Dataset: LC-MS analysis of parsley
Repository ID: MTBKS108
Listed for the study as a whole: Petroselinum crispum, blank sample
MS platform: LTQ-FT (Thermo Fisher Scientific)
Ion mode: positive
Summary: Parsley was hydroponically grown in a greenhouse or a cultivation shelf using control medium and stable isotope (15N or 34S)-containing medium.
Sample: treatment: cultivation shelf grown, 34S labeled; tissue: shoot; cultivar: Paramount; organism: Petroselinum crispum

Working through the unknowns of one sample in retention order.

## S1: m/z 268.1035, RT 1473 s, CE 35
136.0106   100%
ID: Tentative composition C10H14N5O4+. A better scan would help confirm this. Much of the strong signal is not assigned to this ion.

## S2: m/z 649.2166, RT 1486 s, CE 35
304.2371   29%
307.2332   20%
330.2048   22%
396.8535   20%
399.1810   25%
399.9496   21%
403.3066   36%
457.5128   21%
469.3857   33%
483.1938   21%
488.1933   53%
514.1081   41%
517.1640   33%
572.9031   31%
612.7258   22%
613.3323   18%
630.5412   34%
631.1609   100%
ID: Tentative composition C24H41O20+. A better scan would help confirm this. Much of the strong signal is not assigned to this ion.

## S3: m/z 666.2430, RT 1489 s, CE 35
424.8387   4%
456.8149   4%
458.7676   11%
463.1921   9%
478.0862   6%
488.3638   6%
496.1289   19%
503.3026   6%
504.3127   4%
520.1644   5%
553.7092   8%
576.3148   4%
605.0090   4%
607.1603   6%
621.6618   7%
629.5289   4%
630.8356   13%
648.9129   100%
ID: Tentative composition C24H44NO20+. This ion alone may not settle the call. Much of the strong signal is not assigned to this ion.

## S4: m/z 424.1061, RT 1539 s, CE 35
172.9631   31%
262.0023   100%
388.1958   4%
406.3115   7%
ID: Ranked ion formulas (unconfirmed): C22H19ClN3O4+ (75% of fragment height).

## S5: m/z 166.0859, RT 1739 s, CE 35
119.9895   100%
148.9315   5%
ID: Tentative composition C9H12NO2+. A better scan would help confirm this. Much of the strong signal is not assigned to this ion. The spectrum may be mixed.

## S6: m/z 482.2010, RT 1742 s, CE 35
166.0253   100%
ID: Unknown.

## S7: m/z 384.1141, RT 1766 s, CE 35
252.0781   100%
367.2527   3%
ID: Tentative composition C14H18N5O8+. A better scan would help confirm this. Much of the strong signal is not assigned to this ion.

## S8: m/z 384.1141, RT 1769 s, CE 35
252.0858   100% C12H14NO5+
367.2176   4%
ID: Tentatively S-N6-succinyladenosine, O=C(O)CC(Nc1ncnc2c1ncn2C1OC(CO)C(O)C1O)C(=O)O (C14H17N5O8, [M+H]+). A better scan would help confirm this.
Chance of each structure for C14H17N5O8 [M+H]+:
S-N6-succinyladenosine, O=C(O)CC(Nc1ncnc2c1ncn2C1OC(CO)C(O)C1O)C(=O)O: 0.58
something else: 0.42

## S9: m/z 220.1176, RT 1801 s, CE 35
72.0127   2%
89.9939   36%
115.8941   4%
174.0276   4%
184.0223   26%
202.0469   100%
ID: Tentative composition C9H18NO5+. Much of the strong signal is not assigned to this ion.

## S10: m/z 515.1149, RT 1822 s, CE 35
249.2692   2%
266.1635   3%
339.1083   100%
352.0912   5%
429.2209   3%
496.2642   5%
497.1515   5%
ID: Ranked ion formulas (unconfirmed): C17H25N4NaO11P+ (39% of fragment height); C23H24NaO12+ (39% of fragment height).

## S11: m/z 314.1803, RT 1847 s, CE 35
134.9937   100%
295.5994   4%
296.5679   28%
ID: Tentative composition C12H28NO8+. This ion alone may not settle the call.

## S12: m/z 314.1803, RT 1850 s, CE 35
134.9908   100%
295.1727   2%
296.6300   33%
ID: Tentative composition C12H28NO8+. This ion alone may not settle the call. Much of the strong signal is not assigned to this ion.

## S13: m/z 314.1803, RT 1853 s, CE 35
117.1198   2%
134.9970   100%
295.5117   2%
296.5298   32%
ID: Tentative composition C12H28NO8+. This ion alone may not settle the call. Much of the strong signal is not assigned to this ion.

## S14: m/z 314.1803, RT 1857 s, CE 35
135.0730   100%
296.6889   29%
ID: Tentative composition C12H28NO8+. This ion alone may not settle the call.

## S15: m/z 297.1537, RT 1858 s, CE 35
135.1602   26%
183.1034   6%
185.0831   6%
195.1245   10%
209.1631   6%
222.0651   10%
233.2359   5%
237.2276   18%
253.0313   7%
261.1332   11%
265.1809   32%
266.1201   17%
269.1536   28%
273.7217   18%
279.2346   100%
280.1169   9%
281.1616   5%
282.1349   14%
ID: Tentative composition C12H25O8+. A better scan would help confirm this. Much of the strong signal is not assigned to this ion.

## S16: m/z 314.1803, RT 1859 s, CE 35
135.1048   100% C9H13N+•
295.5137   3%
296.5802   35%
ID: Tentative composition C12H28NO8+. This ion alone may not settle the call.

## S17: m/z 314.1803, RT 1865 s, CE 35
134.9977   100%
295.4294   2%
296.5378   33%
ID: Tentative composition C12H28NO8+. This ion alone may not settle the call. Much of the strong signal is not assigned to this ion.

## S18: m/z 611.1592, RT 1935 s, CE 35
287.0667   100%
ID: Tentative composition C27H31O16+. A better scan would help confirm this. Much of the strong signal is not assigned to this ion.

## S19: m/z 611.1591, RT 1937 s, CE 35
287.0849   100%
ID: Tentative composition C27H31O16+.

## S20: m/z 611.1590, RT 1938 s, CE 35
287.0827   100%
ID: Ion formula C27H31O16+; adduct and structure open. A better scan would help confirm this.

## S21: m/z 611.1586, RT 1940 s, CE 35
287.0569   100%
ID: Tentative composition C27H31O16+. A better scan would help confirm this.

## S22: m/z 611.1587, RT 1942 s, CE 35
287.0696   100% C19H11O3+
ID: Tentative composition C27H31O16+. A better scan would help confirm this.

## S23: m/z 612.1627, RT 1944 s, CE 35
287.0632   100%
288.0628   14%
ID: Tentative composition C27H31O16+. What was isolated is the M+1 isotope of that ion.

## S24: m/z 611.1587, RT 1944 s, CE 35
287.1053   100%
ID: Tentative composition C27H31O16+. A better scan would help confirm this.

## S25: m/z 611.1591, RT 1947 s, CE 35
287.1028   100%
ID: Tentative composition C27H31O16+. A better scan would help confirm this. Much of the strong signal is not assigned to this ion.
